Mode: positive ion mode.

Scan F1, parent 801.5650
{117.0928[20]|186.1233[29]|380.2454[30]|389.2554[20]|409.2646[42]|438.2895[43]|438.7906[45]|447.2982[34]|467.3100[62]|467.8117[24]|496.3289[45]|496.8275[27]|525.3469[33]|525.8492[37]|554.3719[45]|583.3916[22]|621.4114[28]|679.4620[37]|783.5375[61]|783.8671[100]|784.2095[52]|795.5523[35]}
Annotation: Unassigned. Eluted at 11.6 min.

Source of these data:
Instrument: maXis
Sample: method: maXis Impact, C18 RP-UHPLC, positive mode LC-MS/MS; run type: blank
Project: GFOP - Food - Plate4 fermented
